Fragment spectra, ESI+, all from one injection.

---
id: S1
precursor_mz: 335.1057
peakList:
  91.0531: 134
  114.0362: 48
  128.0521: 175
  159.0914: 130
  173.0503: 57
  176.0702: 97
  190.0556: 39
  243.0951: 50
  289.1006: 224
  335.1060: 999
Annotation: Fragments with one fitting formula: 91.0531 C7H7+. Often a marker: 91.0531 (benzyl or tropylium); isomers are possible. No confident formula. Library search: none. Retention 3.9 min.

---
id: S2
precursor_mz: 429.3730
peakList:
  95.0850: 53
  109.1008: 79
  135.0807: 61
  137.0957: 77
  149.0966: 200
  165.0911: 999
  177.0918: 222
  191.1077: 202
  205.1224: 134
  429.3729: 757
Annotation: Fragments with one fitting formula: 137.0957 C9H13O+, 109.1008 C8H13+, 95.0850 C7H11+. No confident formula. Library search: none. Retention 19.4 min.

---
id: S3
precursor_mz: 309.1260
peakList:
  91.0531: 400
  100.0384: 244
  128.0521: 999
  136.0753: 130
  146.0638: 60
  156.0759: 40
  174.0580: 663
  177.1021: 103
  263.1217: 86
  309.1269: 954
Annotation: Fragments with one fitting formula: 136.0753 C8H10NO+, 100.0384 C4H6NO2+, 91.0531 C7H7+. Often a marker: 91.0531 (benzyl or tropylium); isomers are possible. No confident formula. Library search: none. Retention 5.0 min.

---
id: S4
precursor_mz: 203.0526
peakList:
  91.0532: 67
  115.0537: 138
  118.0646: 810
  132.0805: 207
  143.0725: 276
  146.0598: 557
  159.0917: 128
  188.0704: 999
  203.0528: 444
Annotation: Reads as calcium adduct ion (CaC6H15N2OS+). (p = 0.57). Retention 1.0 min.

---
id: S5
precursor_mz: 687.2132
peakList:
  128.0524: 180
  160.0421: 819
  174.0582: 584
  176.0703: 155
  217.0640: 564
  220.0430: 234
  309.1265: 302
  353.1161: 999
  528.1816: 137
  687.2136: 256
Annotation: [M+H]+ of C32H38N4O9S2; a weak lead is CC1(C)SC(C(NC(=O)Cc2ccccc2)C(=O)N2C(C(NC(=O)Cc3ccccc3)C(=O)O)SC(C)(C)C2C(=O)O)NC1C(=O)O or something close to it. (p = 0.51). Retention 8.1 min.
Fragment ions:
- 128.0524 = C6H10NS+
- 160.0421 = C6H10NO2S+
- 174.0582 = C7H12NO2S+
- 176.0703 = C10H10NO2+
- 217.0640 = C16H9O+
- 220.0430 = C7H10NO7+
- 353.1161 = C24H17O3+
- 687.2136 = precursor
Structure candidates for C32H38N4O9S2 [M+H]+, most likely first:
- CC1(C)SC(C(NC(=O)Cc2ccccc2)C(=O)N2C(C(NC(=O)Cc3ccccc3)C(=O)O)SC(C)(C)C2C(=O)O)NC1C(=O)O: 0.51
- something else: 0.49

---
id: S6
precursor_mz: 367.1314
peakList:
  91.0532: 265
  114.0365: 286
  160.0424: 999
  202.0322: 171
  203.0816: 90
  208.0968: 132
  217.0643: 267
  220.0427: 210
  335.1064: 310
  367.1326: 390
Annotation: [M+H]+ of C17H22N2O5S, probably COC(=O)C(NC(=O)Cc1ccccc1)C1NC(C(=O)O)C(C)(C)S1. (p = 0.70). Retention 6.3 min.
Fragment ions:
- 91.0532 = C7H7+ benzyl/tropylium
- 114.0365 = C5H8NS+
- 160.0424 = C6H10NO2S+ (*C1NC(C(=O)O)C(C)(C)S1)
- 217.0643 = C16H9O+
- 367.1326 = precursor
Structure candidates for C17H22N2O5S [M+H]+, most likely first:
- COC(=O)C(NC(=O)Cc1ccccc1)C1NC(C(=O)O)C(C)(C)S1: 0.70
- something else: 0.30

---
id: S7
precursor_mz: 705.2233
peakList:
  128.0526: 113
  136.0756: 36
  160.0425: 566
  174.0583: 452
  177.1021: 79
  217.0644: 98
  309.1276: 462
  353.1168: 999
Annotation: Ion formula probably C32H41N4O10S2+. Class: Carboxylic acids and derivatives. (p = 0.81). Retention 5.0 min.
Fragment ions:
- 128.0526 = C6H10NS+
- 160.0425 = C6H10NO2S+
- 177.1021 = C10H13N2O+

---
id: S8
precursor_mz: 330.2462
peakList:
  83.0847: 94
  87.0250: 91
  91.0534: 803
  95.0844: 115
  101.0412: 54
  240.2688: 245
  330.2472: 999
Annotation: Fragments with one fitting formula: 95.0844 C7H11+, 91.0534 C7H7+, 83.0847 C6H11+. Often a marker: 91.0534 (benzyl or tropylium); isomers are possible. No confident formula. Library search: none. Retention 12.6 min.

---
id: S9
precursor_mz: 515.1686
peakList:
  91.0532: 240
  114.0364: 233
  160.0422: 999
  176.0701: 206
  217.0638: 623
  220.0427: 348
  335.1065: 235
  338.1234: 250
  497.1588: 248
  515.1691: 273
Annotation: Fragments with one fitting formula: 91.0532 C7H7+. Often a marker: 91.0532 (benzyl or tropylium); isomers are possible. No confident formula. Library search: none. Retention 5.1 min.

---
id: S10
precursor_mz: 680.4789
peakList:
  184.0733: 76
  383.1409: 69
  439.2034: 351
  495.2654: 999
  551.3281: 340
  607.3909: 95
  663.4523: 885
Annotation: The ion is C42H67NO4P+. Another ion of the same compound would help confirm this. Retention 22.4 min.

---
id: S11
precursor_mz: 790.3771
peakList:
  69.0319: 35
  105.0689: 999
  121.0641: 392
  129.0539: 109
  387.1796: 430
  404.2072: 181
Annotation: Fragments with one fitting formula: 129.0539 C6H9O3+, 121.0641 C8H9O+, 105.0689 C8H9+. No confident formula. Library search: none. Retention 9.2 min.

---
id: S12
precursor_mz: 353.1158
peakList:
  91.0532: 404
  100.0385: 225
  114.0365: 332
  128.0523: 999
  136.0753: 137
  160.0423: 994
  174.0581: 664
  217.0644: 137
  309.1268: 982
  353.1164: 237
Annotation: [M+H]+ of C16H20N2O5S, probably Benzylpenicilloic acid, CC1(C)SC(C(NC(=O)Cc2ccccc2)C(=O)O)NC1C(=O)O. (p = 0.70). Retention 5.0 min.
Fragment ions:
- 91.0532 = C7H7+ benzyl/tropylium
- 100.0385 = C4H6NO2+
- 114.0365 = C5H8NS+
- 128.0523 = C6H10NS+
- 136.0753 = C8H10NO+ (*NC(=O)Cc1ccccc1)
- 160.0423 = C6H10NO2S+ (*C1NC(C(=O)O)C(C)(C)S1)
- 174.0581 = C7H12NO2S+
- 353.1164 = precursor
Structure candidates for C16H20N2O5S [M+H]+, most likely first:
- Benzylpenicilloic acid, CC1(C)SC(C(NC(=O)Cc2ccccc2)C(=O)O)NC1C(=O)O: 0.70
- CC1(C)C(C(=O)O)N2C(=O)C(NC(=O)Cc3ccccc3)C2[SH]1O: 0.07
- something else: 0.23

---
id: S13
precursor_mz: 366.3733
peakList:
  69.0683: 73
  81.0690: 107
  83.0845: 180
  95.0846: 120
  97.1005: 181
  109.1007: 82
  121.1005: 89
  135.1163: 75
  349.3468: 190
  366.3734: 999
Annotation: Fragments with one fitting formula: 135.1163 C10H15+, 121.1005 C9H13+, 109.1007 C8H13+, 97.1005 C7H13+, 95.0846 C7H11+, 83.0845 C6H11+, 81.0690 C6H9+. No confident formula. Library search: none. Retention 19.1 min.

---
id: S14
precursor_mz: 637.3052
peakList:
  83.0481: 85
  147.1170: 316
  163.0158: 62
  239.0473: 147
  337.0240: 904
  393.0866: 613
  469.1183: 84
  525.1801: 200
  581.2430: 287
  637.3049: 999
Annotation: Ion formula probably C33H51O8P2+. A better scan would help confirm this. Retention 15.7 min.

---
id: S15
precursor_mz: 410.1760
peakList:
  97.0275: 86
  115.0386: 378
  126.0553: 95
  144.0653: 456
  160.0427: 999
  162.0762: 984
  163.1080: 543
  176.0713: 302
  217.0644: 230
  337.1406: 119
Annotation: Reads as magnesium adduct ion (MgC17H31O8Na+). (p = 0.53). Retention 1.6 min.

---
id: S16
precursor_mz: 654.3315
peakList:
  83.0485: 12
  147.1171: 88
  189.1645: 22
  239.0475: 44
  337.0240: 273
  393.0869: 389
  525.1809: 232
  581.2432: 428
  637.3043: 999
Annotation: Ion formula probably C33H54NO8P2+. Retention 15.7 min.

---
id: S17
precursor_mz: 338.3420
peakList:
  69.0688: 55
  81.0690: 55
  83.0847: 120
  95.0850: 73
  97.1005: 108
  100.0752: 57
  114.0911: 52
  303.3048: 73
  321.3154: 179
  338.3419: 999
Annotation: Fragments with one fitting formula: 114.0911 C6H12NO+, 100.0752 C5H10NO+, 97.1005 C7H13+, 95.0850 C7H11+, 83.0847 C6H11+, 81.0690 C6H9+. No confident formula. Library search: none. Retention 17.7 min.

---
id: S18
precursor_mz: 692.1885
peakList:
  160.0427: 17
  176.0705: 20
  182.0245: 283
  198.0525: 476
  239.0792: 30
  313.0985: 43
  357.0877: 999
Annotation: Ion formula probably C32H36N4NaO8S2+. What was isolated is the M+1 isotope of that ion. (p = 0.67). Retention 6.7 min.

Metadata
Organism: Mus musculus
Acquired on: impact II
Preparation in this study: Extracts of adherent cells and conditioned media analysed by LC-MS/MS on a Bruker impact II qTOF.
Run details: material: cells; treatment: unexposed control; strain: RAW264.7; time: 3 h post exposure
Dataset: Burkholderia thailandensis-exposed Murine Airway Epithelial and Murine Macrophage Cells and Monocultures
